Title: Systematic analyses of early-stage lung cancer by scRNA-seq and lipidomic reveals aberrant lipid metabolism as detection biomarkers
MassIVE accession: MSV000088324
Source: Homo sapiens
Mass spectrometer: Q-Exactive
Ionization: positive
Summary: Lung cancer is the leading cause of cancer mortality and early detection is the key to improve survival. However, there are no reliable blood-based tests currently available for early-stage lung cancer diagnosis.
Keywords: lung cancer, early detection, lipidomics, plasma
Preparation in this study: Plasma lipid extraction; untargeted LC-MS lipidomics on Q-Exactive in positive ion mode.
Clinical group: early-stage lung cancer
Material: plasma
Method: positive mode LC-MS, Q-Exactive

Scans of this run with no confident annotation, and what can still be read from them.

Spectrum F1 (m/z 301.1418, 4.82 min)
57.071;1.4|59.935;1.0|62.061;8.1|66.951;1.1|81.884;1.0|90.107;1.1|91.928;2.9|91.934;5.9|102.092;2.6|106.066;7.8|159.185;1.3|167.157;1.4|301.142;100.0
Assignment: Fragments with one fitting formula: 159.185 C9H23N2+, 106.066 C7H8N+, 62.061 C2H8NO+, 57.071 C4H9+.

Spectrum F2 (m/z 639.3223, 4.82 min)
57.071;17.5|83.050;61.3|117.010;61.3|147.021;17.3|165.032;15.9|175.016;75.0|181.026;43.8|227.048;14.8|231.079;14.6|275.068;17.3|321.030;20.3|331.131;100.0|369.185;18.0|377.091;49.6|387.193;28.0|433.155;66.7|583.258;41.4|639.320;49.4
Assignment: Fragments with one fitting formula: 57.071 C4H9+.

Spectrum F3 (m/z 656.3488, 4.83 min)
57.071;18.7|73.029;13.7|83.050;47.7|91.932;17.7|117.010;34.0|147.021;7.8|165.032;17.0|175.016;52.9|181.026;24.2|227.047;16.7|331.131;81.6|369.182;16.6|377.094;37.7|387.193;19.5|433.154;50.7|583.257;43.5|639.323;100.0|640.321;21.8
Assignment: Ranked ion formulas (unconfirmed): C42H46N3O4+ (score 0.25, explains 90%). Precursor loses NH3 to 639.323. Fragments with one fitting formula: 73.029 C3H5O2+, 57.071 C4H9+.

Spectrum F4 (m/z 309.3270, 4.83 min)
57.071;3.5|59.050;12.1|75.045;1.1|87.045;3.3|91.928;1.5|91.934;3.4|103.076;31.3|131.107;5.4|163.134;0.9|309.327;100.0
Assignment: Fragments with one fitting formula: 87.045 C4H7O2+, 59.050 C3H7O+, 57.071 C4H9+.

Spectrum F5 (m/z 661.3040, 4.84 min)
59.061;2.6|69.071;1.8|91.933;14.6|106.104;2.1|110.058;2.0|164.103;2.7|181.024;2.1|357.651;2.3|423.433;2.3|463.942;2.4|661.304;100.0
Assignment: Fragments with one fitting formula: 69.071 C5H9+, 59.061 C2H7N2+.

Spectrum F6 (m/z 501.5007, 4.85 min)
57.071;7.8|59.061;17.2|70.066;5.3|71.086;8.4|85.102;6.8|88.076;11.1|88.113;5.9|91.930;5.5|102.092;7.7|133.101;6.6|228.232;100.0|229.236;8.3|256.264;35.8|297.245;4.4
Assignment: Ranked ion formulas (unconfirmed): C30H65N2O3+ (score 0.17, explains 81%). Fragments with one fitting formula: 88.113 C5H14N+, 88.076 C4H10NO+, 85.102 C6H13+, 71.086 C5H11+, 70.066 C4H8N+, 59.061 C2H7N2+, 57.071 C4H9+.

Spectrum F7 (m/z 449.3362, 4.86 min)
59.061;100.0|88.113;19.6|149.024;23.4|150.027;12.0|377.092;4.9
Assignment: Ranked ion formulas (unconfirmed): C26H45N2O4+ (score 0.71, explains 75%). The first would be C26H44N2O4 as [M+H]+. If C26H45N2O4+: peaks explained: 149.024 C8H5O3+, 88.113 C5H14N+, 59.061 C2H7N2+.

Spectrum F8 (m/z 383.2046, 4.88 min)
59.050;2.1 (C3H7O+)|59.061;4.6|81.071;13.9 (C6H9+)|87.045;4.0 (C4H7O2+)|91.933;15.0|95.086;4.2 (C7H11+)|103.076;24.1 (C5H11O2+)|119.086;3.0 (C9H11+)|135.118;2.4 (C10H15+)|157.101;2.5 (C12H13+)|167.835;2.2|175.133;2.7 (C9H19O3+)|233.292;2.3|248.190;2.0|267.118;2.3|327.141;7.5 (C14H24NaO7+ loss of C4H8)|338.341;2.9|383.204;100.0 (precursor)
Assignment: Likely Tributyl citrate, CCCCOC(=O)CC(O)(CC(=O)OCCCC)C(=O)OCCCC (C18H32O7, [M+Na]+). Class: Carboxylic acids and derivatives. Another ion of the same compound would help confirm this.

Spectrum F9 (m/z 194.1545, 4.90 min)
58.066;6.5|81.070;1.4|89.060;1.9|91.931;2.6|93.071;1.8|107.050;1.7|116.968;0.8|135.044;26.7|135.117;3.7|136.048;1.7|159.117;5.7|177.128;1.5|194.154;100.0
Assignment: Likely formula C12H19NO ([M+H]+, ion C12H20NO+).

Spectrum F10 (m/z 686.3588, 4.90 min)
57.071;11.8 (C4H9+)|73.048;16.8|83.050;78.0 (C5H7O+)|91.058;22.9|91.931;10.8|147.117;11.8 (C11H15+)|181.026;100.0 (C5H10O5P+)|189.031;31.2 (C7H10O4P+)|227.046;25.6 (C10H12O4P+)|245.094;12.4 (C11H18O4P+)|283.110;16.2 (C14H20O4P+)|313.120;68.2 (C15H22O5P+)|369.183;70.8 (C19H30O5P+)|431.085;11.9|557.207;29.9 (C26H39O9P2+)|613.270;47.5 (C30H47O9P2+ loss of C4H11N)|669.332;98.5 (C34H55O9P2+ loss of NH3)|670.335;23.8
Assignment: Ion formula probably C34H58NO9P2+.

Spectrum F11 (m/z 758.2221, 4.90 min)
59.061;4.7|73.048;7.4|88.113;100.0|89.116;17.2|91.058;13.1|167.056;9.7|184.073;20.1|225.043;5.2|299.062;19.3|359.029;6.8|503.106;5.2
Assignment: Likely siloxane background ion. A better scan would help confirm this.

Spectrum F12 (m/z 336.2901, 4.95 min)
53.895;3.6|59.061;15.9|69.071;6.0 (C5H9+)|71.086;16.2 (C5H11+)|72.045;7.6 (C3H6NO+)|81.071;8.5 (C6H9+)|89.061;3.9|91.932;21.7|93.071;4.5 (C7H9+)|95.086;6.6 (C7H11+)|97.102;3.6 (C7H13+)|102.089;3.6|103.076;17.5 (C5H11O2+)|107.086;5.3 (C8H11+)|109.101;4.2 (C8H13+)|238.216;15.5 (C15H28NO+ loss of C6H10O)|291.233;14.2 (C19H31O2+ loss of C2H7N)|336.290;100.0 (precursor)
Assignment: Ion formula probably C21H38NO2+. The call may need more than this one scan.

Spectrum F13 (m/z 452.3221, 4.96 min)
59.061;34.5|73.029;20.5 (C3H5O2+)|83.086;6.8 (C6H11+)|89.060;100.0 (C4H9O2+)|91.931;26.0|107.071;8.0 (C4H11O3+)|133.086;28.7 (C6H13O3+)|145.123;34.0 (C8H17O2+)|155.070;41.2 (C8H11O3+)|163.133;45.1 (C8H19O3+)|177.113;5.7 (C8H17O4+)|217.108;21.9 (C10H17O5+)|239.149;33.1 (C10H23O6+)|255.158;10.1|317.197;35.1|336.319;6.2|407.336;8.1|435.295;7.5 (C22H43O8+ loss of NH3)
Assignment: Likely Bis[2-(2-butoxyethoxy)ethyl] hexandioate, CCCCOCCOCCOC(=O)CCCCC(=O)OCCOCCOCCCC or a close isomer (C22H42O8, [M+NH4]+).
Ranked candidates for C22H42O8 [M+NH4]+: Bis[2-(2-butoxyethoxy)ethyl] hexandioate, CCCCOCCOCCOC(=O)CCCCC(=O)OCCOCCOCCCC, p=34% | bis[2-[2-(2-methylpropoxy)ethoxy]ethyl] hexanedioate, CC(C)COCCOCCOC(=O)CCCCC(=O)OCCOCCOCC(C)C, p=4% | bis[2-(2-butoxyethoxy)ethyl] 2-propylpropanedioate, CCCCOCCOCCOC(=O)C(CCC)C(=O)OCCOCCOCCCC, p=4% | none of these, p=58%

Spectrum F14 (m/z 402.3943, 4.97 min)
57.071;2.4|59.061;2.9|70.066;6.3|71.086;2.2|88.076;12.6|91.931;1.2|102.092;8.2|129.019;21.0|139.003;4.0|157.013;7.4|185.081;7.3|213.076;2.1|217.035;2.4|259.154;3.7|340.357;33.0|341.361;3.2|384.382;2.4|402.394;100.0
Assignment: Fragments with one fitting formula: 88.076 C4H10NO+, 71.086 C5H11+, 70.066 C4H8N+, 59.061 C2H7N2+, 57.071 C4H9+.

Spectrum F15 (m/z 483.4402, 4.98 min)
57.071;98.2 (C4H9+)|59.061;21.9|71.086;99.7 (C5H11+)|85.102;86.1 (C6H13+)|86.097;8.4|91.932;27.6|95.086;8.2 (C7H11+)|99.117;10.8 (C7H15+)|101.060;47.0 (C5H9O2+)|104.108;100.0|111.045;41.4 (C6H7O2+)|125.000;7.0|129.055;47.2 (C6H9O3+)|147.065;51.6 (C6H11O4+)|184.073;23.4|297.243;26.4 (C18H33O3+)|341.305;36.0 (C21H41O3+)|342.309;30.8
Assignment: Likely formula C30H58O4 ([M+H]+, ion C30H59O4+). A better scan would help confirm this.
